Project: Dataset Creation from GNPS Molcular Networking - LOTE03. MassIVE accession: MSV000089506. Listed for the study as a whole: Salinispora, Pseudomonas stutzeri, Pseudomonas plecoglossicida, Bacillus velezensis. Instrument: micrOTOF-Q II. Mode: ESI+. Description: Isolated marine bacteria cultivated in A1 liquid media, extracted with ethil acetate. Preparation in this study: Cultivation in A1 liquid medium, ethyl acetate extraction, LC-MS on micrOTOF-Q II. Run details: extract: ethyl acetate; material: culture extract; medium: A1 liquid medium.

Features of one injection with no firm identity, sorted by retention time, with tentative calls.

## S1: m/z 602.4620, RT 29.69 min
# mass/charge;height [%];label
291.233;21;C19H31O2+
293.179;21;
301.253;13;C21H33O+
305.245;94;C20H33O2+
306.248;20;
307.261;15;C20H35O2+
311.183;100;
312.194;27;C20H26NO2+
315.183;9;C16H27O6+
335.246;18;C17H35O6+
345.276;35;
369.233;12;
441.315;10;
451.339;55;
452.347;14;
469.345;11;
509.387;11;C30H53O6+
583.422;9;
585.432;67;C33H61O8+
586.437;27;
600.439;12;
602.457;77;C33H64NO8+ precursor
ID: Tentative composition C33H64NO8+.

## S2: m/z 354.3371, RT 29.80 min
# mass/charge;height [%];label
91.053;5;C7H7+
95.079;29;
97.056;4;
97.108;6;
100.075;5;C5H10NO+
105.072;7;C8H9+
107.081;7;
109.100;11;C8H13+
111.111;7;
114.088;6;
121.103;5;C9H13+
125.127;4;
263.240;4;
301.289;43;C22H37+
302.281;15;
309.310;7;
319.299;100;C22H39O+
320.297;25;C21H38NO+
336.320;32;
337.320;10;
338.337;7;
352.256;4;
ID: Tentative composition C22H44NO2+. The call may need more than this one scan.

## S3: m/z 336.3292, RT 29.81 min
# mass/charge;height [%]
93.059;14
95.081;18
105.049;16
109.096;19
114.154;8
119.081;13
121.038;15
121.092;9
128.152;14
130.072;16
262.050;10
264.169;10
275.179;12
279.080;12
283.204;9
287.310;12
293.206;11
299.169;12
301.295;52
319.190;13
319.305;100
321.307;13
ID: Tentative composition C22H42NO+. The call may need more than this one scan.

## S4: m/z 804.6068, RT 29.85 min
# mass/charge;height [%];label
117.094;1;
133.080;1;
285.280;5;C18H37O2+
309.184;2;C21H25O2+
327.188;1;
329.301;5;
330.316;1;C23H40N+
353.222;3;
392.264;1;
393.313;1;C28H41O+
397.241;1;
413.187;1;
414.187;2;
415.234;1;C21H35O8+
417.312;2;C30H41O+
591.348;4;
617.550;1;
787.573;16;C40H83O14+
788.575;17;C39H82NO14+
789.561;10;
790.539;3;
804.601;100;C40H86NO14+ precursor
ID: Tentative composition C40H86NO14+. A better scan would help confirm this.

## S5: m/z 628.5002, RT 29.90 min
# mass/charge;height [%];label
121.064;4;
283.259;6;
291.235;3;
309.189;5;
327.199;7;
335.251;6;
355.210;17;
371.226;6;C16H35O9+
415.252;100;C18H39O10+
416.257;20;
417.272;3;
429.383;3;
447.377;4;
481.349;9;
489.318;3;
611.461;20;
612.480;8;
615.445;9;
628.499;47;C32H70NO10+ precursor
ID: Ion C32H70NO10+, likely [M+NH4]+ of C32H66O10; structure open. A better scan would help confirm this.
Structure candidates for C32H66O10 [M+NH4]+, most likely first: CCCCCCCCCCCCCCOCCOCCOCCOCCOCCOCCOCCOCCOCCO: 31% | CCCCCCCCCCCCC(C)OCCOCCOCCOCCOCCOCCOCCOCCOCCO (in silico): 3% | other: 66%

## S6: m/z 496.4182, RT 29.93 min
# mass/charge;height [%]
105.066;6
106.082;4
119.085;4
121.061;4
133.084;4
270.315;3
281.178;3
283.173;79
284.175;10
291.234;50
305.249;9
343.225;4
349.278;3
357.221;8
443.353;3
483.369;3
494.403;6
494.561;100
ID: Tentative composition C26H58NO7+. A better scan would help confirm this. Some main peaks are unassigned, so the spectrum may be mixed.

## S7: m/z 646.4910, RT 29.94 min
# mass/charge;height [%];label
119.073;8;
121.062;15;
133.086;8;
269.175;8;C15H25O4+
287.234;8;C20H31O+
291.231;45;C19H31O2+
292.236;9;
293.175;17;C17H25O4+
305.246;12;C20H33O2+
311.186;71;C17H27O5+
312.189;14;
331.264;27;C22H35O2+
337.202;9;C19H29O5+
349.272;17;C22H37O3+
355.211;29;C19H31O6+
437.326;41;
438.326;14;
495.365;37;
496.373;13;
629.462;62;C35H65O9+
630.463;25;
646.487;100;C35H68NO9+ precursor
ID: Tentative composition C35H68NO9+.

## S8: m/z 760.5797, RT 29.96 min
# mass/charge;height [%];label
117.090;1;
133.084;1;
285.276;2;C18H37O2+
309.202;1;
311.208;1;
329.305;3;C20H41O3+
353.221;2;
397.234;1;C25H33O4+
547.330;2;C24H51O13+
548.330;1;C23H50NO13+
743.549;24;C38H79O13+
744.553;12;C37H78NO13+
745.536;4;
757.457;1;
758.541;1;
760.577;100;C38H82NO13+ precursor
ID: Tentative composition C38H82NO13+.
